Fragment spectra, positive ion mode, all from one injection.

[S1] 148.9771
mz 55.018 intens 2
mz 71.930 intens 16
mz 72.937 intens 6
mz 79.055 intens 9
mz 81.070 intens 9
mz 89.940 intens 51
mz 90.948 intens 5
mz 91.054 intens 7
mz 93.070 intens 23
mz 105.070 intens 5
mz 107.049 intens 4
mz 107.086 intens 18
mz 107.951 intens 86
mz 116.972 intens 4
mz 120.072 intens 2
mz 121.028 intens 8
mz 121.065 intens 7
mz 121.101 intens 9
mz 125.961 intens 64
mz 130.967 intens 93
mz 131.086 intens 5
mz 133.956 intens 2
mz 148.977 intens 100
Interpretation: Probably not a sample metabolite as such: iron adduct ion, FeC2H7NO3+. RT 8.1 min.

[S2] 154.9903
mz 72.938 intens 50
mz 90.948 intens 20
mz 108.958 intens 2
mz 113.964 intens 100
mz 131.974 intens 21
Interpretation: Likely inorganic or metal-containing ion. RT 8.1 min.

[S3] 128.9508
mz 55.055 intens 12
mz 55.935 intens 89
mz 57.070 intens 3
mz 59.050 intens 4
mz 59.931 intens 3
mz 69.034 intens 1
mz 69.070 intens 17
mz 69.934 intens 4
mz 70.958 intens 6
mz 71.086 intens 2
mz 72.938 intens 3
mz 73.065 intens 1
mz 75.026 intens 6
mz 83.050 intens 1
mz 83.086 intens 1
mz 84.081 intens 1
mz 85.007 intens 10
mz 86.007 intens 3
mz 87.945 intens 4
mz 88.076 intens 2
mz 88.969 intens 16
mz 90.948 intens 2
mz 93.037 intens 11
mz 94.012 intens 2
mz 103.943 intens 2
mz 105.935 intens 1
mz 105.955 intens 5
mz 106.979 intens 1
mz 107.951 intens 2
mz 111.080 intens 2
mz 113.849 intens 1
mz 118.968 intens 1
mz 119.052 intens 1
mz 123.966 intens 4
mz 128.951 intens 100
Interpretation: Probably not a sample metabolite as such: iron adduct ion, FeC2H3NO2+. RT 8.1 min.

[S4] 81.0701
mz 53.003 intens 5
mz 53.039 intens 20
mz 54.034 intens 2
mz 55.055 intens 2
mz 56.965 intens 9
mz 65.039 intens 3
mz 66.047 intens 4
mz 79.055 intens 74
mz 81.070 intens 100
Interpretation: The ion is C6H9+. RT 8.2 min.

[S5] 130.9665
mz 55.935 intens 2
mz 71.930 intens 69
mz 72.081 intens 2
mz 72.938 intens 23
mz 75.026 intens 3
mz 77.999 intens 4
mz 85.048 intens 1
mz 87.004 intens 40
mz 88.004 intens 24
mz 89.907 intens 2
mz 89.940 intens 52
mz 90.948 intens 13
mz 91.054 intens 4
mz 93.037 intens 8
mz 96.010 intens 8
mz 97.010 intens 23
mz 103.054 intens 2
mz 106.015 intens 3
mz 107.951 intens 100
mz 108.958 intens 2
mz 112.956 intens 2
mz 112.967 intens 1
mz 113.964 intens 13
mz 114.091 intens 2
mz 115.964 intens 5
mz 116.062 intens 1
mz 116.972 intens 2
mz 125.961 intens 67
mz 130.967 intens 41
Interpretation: Probably not a sample metabolite as such: iron adduct ion, FeC2H5NO2+. RT 8.1 min.

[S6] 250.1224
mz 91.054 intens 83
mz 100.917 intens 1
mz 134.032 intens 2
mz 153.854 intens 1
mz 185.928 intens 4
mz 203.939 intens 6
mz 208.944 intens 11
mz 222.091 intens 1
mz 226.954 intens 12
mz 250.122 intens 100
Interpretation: Best ion formula, uncertain: C17H16NO+. RT 8.1 min.
Peaks: 250.122 = C17H16NO+ (precursor); 91.054 = C7H7+

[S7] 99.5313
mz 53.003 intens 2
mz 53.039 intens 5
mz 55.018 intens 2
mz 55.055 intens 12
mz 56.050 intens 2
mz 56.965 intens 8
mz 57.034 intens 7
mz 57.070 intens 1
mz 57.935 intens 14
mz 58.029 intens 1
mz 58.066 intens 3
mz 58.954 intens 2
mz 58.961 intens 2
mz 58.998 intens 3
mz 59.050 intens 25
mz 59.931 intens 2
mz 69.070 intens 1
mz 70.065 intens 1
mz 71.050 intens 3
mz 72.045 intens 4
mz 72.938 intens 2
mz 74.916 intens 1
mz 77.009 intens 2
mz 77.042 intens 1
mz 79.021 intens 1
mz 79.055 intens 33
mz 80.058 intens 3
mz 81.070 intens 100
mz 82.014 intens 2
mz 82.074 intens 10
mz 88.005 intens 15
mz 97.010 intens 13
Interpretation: No formula scored well. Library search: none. RT 8.1 min.

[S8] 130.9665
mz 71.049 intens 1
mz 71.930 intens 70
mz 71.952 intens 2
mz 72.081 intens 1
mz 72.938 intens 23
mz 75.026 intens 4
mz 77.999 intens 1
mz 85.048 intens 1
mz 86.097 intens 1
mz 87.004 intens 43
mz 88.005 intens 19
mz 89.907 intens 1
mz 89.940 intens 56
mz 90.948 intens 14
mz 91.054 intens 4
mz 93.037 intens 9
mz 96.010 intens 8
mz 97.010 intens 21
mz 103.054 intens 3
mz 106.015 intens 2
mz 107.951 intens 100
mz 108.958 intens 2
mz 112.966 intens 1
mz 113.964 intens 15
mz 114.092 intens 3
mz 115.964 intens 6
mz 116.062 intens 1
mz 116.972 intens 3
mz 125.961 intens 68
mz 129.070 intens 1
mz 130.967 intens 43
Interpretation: Probably not a sample metabolite as such: iron adduct ion, FeC2H5NO2+. RT 8.2 min.

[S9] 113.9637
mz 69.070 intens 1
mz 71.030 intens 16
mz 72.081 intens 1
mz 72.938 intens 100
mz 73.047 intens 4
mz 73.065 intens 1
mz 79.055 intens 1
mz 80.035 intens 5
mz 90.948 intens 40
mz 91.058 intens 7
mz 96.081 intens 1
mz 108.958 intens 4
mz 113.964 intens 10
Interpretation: Probably not a sample metabolite as such: iron adduct ion, FeC2H4NO+. RT 8.1 min.

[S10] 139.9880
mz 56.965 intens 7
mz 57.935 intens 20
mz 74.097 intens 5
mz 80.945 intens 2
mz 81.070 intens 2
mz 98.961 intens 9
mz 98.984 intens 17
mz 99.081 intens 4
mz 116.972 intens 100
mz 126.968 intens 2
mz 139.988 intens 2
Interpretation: Likely inorganic or metal-containing ion. RT 8.0 min.

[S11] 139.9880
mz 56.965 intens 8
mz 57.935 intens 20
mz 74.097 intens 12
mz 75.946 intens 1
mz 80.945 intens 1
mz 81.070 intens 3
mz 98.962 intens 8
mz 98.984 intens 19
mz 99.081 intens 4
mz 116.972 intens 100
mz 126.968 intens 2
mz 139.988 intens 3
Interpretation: Likely inorganic or metal-containing ion. RT 8.1 min.

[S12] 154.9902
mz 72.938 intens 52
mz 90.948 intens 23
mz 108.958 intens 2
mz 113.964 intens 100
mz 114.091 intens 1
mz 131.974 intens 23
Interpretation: Likely inorganic or metal-containing ion. RT 8.1 min.

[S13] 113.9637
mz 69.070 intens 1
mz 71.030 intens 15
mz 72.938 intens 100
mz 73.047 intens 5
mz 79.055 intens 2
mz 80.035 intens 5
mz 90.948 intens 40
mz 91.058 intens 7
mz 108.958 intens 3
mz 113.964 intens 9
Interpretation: Probably not a sample metabolite as such: iron adduct ion, FeC2H4NO+. RT 8.0 min.

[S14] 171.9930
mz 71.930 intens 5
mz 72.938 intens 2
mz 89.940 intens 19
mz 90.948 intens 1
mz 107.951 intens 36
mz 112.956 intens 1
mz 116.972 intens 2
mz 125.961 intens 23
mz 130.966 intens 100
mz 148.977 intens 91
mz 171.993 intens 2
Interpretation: Likely inorganic or metal-containing ion. RT 8.1 min.

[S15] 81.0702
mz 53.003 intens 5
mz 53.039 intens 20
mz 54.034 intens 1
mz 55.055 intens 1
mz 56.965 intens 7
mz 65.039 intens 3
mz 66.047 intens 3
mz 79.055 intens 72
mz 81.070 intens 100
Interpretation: The ion is C6H9+. RT 8.1 min.

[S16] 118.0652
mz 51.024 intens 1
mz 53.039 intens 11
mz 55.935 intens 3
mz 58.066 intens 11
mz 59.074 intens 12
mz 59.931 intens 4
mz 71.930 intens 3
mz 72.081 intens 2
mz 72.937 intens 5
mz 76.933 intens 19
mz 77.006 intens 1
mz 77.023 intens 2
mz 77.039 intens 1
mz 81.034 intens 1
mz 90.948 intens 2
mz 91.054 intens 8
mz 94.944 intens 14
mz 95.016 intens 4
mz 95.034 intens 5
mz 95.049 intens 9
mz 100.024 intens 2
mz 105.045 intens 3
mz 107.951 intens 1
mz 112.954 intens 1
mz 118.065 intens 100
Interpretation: The ion is C8H8N+. RT 8.1 min.

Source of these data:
Organism: Caenorhabditis elegans
Mass spectrometer: Q Exactive HF
Method: positive mode, MS2 top10
Genotype: wild type
Strain: N2 (wild type)
Material: worm body (endo-metabolome)
Project: Serotonin biosynthesis and metabolism in C. elegans
